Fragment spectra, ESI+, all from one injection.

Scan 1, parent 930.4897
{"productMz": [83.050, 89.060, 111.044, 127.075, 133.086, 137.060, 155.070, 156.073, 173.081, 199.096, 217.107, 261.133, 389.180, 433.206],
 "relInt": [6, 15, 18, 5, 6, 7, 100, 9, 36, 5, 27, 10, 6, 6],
 "ann": ["C5H7O+", "C4H9O2+", "C6H7O2+", "C7H11O2+", "", "C8H9O2+", "", "", "", "C10H15O4+", "C10H17O5+", "C12H21O6+", "C18H29O9+", "C20H33O10+"]}
Which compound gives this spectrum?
Ion formula probably C42H76NO21+. Elutes at 5.0 min.

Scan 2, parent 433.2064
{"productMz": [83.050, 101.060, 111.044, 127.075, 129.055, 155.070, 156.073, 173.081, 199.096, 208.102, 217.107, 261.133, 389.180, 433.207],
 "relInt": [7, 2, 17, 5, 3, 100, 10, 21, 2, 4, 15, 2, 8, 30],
 "ann": ["C5H7O+", "", "C6H7O2+", "C7H11O2+", "", "", "", "", "", "", "C10H17O5+", "", "C18H29O9+ (C2H4O lost)", "precursor"]}
Identity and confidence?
[M+H]+ of C20H32O10; best candidate, uncertain: 1,4,7,14,17,20-hexaoxacyclohexacosane-8,13,21,26-tetrone, O=C1CCCCC(=O)OCCOCCOC(=O)CCCCC(=O)OCCOCCO1. Elutes at 5.0 min.
Chance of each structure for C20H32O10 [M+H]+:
1,4,7,14,17,20-hexaoxacyclohexacosane-8,13,21,26-tetrone, O=C1CCCCC(=O)OCCOCCOC(=O)CCCCC(=O)OCCOCCO1, p=67%
something else, p=33%

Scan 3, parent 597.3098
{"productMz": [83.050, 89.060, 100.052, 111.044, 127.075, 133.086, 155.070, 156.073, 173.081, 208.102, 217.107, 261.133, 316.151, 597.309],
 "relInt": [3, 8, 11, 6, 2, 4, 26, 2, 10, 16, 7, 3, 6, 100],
 "ann": ["C5H7O+", "C4H9O2+", "", "C6H7O2+", "C7H11O2+", "", "", "", "", "", "C10H17O5+", "C12H21O6+", "C15H24O7+•", "precursor"]}
What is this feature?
Ion formula probably C27H49O14+. Elutes at 5.0 min.
Chance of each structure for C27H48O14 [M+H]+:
C=CC(=O)OCCOCCOCCOCCOCCOCCOCCOCCOCCOC(=O)CCCCC(=O)O, p=17%
something else, p=83%

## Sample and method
Source: Homo sapiens
Instrument: Q Exactive
Study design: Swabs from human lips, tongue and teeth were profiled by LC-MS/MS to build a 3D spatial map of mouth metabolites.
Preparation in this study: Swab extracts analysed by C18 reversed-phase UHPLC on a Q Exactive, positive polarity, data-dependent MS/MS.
Material: mouth swab
Method: C18 RP-UHPLC, Q Exactive, positive mode
Dataset: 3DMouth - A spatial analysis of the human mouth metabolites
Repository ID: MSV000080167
